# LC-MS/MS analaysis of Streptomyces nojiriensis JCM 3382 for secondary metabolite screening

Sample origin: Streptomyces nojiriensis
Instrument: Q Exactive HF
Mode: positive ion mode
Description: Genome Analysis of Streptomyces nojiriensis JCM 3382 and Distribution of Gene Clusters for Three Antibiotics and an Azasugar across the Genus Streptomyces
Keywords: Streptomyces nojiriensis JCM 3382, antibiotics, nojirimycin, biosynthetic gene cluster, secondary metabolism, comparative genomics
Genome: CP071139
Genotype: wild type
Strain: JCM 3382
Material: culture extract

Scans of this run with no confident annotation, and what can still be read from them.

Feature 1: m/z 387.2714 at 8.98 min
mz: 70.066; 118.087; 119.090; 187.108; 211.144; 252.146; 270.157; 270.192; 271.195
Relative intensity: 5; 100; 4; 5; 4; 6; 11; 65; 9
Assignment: Best ion formula, uncertain: C17H35N6O4+.

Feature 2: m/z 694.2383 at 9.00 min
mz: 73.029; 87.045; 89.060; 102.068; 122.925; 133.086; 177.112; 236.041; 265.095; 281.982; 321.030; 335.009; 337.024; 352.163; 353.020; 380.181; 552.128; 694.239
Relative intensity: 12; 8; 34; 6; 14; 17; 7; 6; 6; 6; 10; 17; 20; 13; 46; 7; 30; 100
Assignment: Fragments with one fitting formula: 133.086 C6H13O3+, 89.060 C4H9O2+, 73.029 C3H5O2+.

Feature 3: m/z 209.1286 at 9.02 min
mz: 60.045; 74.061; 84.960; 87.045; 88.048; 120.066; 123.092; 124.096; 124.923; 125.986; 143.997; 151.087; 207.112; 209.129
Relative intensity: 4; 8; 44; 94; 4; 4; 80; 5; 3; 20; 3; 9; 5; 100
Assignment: Best ion formula, uncertain: C11H17N2O2+. The call may need more than this one scan.

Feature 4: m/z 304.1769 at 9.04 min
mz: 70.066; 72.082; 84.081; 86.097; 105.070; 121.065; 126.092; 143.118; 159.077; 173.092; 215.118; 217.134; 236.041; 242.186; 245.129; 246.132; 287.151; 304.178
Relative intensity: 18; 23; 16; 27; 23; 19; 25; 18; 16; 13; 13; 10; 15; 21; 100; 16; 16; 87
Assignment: Neutral losses: NH3 to 287.151. Best ion formula, uncertain: C15H22N5O2+. The call may need more than this one scan.
Ranked candidates for C15H21N5O2 [M+H]+: N=C(N)NCCCC1NC(=O)C(Cc2ccccc2)NC1=O 47% | other 53%

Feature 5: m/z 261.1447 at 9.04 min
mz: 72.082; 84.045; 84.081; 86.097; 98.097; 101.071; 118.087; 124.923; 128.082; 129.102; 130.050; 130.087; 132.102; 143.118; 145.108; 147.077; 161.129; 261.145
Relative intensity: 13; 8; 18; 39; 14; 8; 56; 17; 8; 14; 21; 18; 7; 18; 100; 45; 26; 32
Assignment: Neutral losses: C5H8O4 to 129.102. The ion is C11H21N2O5+. May be an in-source fragment.

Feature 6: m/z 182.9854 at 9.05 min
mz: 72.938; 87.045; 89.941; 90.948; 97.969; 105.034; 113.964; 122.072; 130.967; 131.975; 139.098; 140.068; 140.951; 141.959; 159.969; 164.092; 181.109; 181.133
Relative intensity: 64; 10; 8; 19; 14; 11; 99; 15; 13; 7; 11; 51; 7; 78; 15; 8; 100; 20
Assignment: Not annotated.

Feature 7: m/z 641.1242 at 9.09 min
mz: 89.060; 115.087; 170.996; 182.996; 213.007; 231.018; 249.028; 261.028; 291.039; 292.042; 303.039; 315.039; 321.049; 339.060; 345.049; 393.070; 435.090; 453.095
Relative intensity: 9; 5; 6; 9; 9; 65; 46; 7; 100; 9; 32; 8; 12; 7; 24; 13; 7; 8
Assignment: Fragments with one fitting formula: 115.087 C5H11N2O+, 89.060 C4H9O2+.

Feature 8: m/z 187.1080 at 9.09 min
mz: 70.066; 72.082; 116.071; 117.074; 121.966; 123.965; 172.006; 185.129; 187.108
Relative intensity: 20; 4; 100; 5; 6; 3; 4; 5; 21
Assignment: [M+H]+ of C8H14N2O3; probably Alanyl-proline, CC(N)C(=O)N1CCCC1C(=O)O or a near isomer. Class: Carboxylic acids and derivatives.
Ranked candidates for C8H14N2O3 [M+H]+: Alanyl-proline, CC(N)C(=O)N1CCCC1C(=O)O 72% | other 28%

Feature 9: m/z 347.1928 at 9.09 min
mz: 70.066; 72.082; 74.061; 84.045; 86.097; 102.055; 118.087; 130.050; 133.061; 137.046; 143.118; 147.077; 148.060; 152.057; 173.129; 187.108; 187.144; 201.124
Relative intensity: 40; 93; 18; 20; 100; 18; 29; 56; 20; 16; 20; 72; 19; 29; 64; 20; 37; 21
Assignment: Ion C14H27N4O6+, likely [M+H]+ of C14H26N4O6; structure open.
Ranked candidates for C14H26N4O6 [M+H]+: Leu-Ser-Gln, CC(C)CC(N)C(=O)NC(CO)C(=O)NC(CCC(N)=O)C(=O)O 8% | Ser-Leu-Gln, CC(C)CC(NC(=O)C(N)CO)C(=O)NC(CCC(N)=O)C(=O)O 6% | other 86%

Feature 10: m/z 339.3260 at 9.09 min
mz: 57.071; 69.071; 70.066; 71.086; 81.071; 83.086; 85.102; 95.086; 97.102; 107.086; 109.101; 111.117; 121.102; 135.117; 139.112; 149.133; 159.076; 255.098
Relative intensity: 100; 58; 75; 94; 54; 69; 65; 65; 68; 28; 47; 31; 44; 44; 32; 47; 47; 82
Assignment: Fragments with one fitting formula: 139.112 C9H15O+, 135.117 C10H15+, 121.102 C9H13+, 109.101 C8H13+, 97.102 C7H13+, 95.086 C7H11+, 83.086 C6H11+, 81.071 C6H9+.

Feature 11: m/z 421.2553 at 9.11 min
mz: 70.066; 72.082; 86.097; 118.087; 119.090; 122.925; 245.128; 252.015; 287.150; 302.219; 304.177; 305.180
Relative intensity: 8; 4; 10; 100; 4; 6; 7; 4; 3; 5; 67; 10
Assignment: Fragments with one fitting formula: 118.087 C5H12NO2+, 86.097 C5H12N+.

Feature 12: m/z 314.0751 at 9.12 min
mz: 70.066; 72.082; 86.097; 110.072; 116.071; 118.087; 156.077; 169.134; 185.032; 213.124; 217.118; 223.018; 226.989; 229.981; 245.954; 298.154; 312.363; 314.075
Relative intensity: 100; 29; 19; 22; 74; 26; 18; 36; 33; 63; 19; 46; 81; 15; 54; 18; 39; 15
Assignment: Neutral losses: C5H7NO3 to 185.032. Ion C10H17KN3O6+, likely [M+K]+ of C10H17N3O6; structure open. Class: Carboxylic acids and derivatives. This ion alone may not settle the call.

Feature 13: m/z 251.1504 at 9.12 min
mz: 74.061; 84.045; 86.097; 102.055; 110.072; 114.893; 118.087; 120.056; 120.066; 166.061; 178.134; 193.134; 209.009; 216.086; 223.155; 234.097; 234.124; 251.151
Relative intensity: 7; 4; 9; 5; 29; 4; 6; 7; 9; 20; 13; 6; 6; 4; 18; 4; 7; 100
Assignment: Neutral losses: NH3 to 234.124, CO to 223.155. Best ion formula, uncertain: C12H19N4O2+. Class: Carboxylic acids and derivatives.

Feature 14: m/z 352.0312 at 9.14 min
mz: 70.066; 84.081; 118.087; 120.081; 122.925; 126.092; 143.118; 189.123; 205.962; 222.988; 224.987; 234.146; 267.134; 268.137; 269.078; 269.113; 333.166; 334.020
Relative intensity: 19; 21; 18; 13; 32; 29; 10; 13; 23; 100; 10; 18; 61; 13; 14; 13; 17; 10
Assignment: Neutral losses: H2O to 334.020, C5H7NO3 to 222.988. Fragments with one fitting formula: 143.118 C7H15N2O+, 126.092 C7H12NO+, 120.081 C8H10N+, 118.087 C5H12NO2+.

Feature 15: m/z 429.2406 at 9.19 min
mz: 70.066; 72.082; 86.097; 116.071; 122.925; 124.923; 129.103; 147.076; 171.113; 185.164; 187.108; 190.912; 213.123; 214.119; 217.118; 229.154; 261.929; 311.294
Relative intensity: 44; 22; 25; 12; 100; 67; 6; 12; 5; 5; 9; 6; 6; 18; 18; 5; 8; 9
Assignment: Fragments with one fitting formula: 171.113 C8H15N2O2+, 147.076 C5H11N2O3+, 129.103 C6H13N2O+, 116.071 C5H10NO2+, 86.097 C5H12N+.

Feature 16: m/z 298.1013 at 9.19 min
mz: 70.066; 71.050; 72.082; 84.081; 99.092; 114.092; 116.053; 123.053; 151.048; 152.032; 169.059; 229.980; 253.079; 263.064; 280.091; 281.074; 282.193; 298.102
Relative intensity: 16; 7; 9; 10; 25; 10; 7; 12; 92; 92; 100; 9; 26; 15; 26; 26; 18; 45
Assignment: Neutral losses: NH3 to 281.074, H2O to 280.091, H2O + NH3 to 263.064, C5H7NO3 to 169.059. [M+Na]+ of C10H17N3O6, probably gamma-Glutamylglutamine, NC(=O)CCC(NC(=O)CCC(N)C(=O)O)C(=O)O. Class: Carboxylic acids and derivatives.
Ranked candidates for C10H17N3O6 [M+Na]+: gamma-Glutamylglutamine, NC(=O)CCC(NC(=O)CCC(N)C(=O)O)C(=O)O 81% | other 19%

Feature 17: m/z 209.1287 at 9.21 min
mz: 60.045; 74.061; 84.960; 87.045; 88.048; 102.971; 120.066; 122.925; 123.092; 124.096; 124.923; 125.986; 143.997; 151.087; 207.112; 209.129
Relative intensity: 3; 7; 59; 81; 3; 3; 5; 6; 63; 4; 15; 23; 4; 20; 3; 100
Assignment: Best ion formula, uncertain: C11H17N2O2+. The call may need more than this one scan.

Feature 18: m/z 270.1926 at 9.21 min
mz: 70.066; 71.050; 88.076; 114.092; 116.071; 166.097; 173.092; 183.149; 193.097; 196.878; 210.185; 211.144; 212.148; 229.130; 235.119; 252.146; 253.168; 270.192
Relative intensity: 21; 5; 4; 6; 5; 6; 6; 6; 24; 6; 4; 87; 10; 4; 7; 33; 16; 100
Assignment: Neutral losses: NH3 to 253.168. Ion C12H24N5O2+, likely [M+H]+ of C12H23N5O2; structure open. This scan alone may not settle the call.
Ranked candidates for C12H23N5O2 [M+H]+: cyclo(L-Leu-Arg), CC(C)CC1NC(=O)C(CCCNC(=N)N)NC1=O 29% | CCC(C)C1NC(=O)C(CCCNC(=N)N)NC1=O (in silico) 6% | other 65%

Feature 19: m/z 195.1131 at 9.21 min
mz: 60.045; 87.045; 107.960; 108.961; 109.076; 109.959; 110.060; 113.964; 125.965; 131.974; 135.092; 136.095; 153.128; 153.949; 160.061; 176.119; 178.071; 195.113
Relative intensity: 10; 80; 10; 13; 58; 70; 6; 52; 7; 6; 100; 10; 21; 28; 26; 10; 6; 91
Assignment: Neutral losses: C2H4O2 to 135.092. Fragments with one fitting formula: 135.092 C8H11N2+, 110.060 C6H8NO+, 109.076 C6H9N2+, 87.045 C4H7O2+.

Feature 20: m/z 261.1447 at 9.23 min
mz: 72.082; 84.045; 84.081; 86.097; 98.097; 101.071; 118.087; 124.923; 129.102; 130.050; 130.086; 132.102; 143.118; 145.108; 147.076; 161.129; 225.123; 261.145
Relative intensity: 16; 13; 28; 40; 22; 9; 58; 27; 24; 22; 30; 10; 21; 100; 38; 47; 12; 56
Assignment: Neutral losses: 2 H2O to 225.123, C5H7NO3 to 132.102, C5H8O4 to 129.102. The ion is C11H21N2O5+. May be an in-source fragment.

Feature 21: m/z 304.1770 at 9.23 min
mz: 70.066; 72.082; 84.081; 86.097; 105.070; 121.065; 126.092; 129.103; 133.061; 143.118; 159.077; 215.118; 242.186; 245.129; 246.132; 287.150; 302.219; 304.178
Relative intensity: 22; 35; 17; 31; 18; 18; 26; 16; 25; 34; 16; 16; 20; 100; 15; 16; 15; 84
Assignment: Fragments with one fitting formula: 143.118 C7H15N2O+, 129.103 C6H13N2O+, 126.092 C7H12NO+, 105.070 C8H9+, 86.097 C5H12N+, 84.081 C5H10N+.

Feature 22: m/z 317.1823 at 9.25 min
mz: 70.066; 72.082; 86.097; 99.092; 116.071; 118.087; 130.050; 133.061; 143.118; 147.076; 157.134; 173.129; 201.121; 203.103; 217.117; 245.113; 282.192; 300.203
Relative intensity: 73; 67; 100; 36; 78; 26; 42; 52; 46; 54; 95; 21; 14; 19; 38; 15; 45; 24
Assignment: Fragments with one fitting formula: 157.134 C8H17N2O+, 147.076 C5H11N2O3+, 143.118 C7H15N2O+, 130.050 C5H8NO3+, 118.087 C5H12NO2+, 116.071 C5H10NO2+, 99.092 C5H11N2+, 86.097 C5H12N+. Formula candidates: C13H25N4O5+ (63% of fragment height).

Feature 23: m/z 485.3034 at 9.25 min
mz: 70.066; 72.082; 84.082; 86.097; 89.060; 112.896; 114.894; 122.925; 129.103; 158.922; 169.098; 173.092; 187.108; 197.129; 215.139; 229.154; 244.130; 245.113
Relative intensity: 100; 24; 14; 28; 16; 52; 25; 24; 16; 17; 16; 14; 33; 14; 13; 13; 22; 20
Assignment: Fragments with one fitting formula: 169.098 C8H13N2O2+, 129.103 C6H13N2O+, 89.060 C4H9O2+, 86.097 C5H12N+.

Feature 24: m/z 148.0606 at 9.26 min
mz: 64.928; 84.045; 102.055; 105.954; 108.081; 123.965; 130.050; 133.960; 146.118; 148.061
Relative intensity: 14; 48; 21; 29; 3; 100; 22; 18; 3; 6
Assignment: Neutral losses: H2O to 130.050, CH2O2 to 102.055, CH2O2 + H2O to 84.045. Best structure, with high confidence: glutamic acid, NC(CCC(=O)O)C(=O)O (C5H9NO4, [M+H]+). Some main peaks are unassigned, so the spectrum may be mixed.

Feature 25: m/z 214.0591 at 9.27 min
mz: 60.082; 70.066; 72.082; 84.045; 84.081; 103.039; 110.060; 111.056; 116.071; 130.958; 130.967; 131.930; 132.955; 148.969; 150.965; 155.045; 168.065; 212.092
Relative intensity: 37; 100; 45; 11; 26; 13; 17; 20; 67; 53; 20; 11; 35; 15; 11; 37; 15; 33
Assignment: Tentatively Citrulline, NC(=O)NCCCC(N)C(=O)O (C6H13N3O3, [M+K]+). This ion alone may not settle the call.
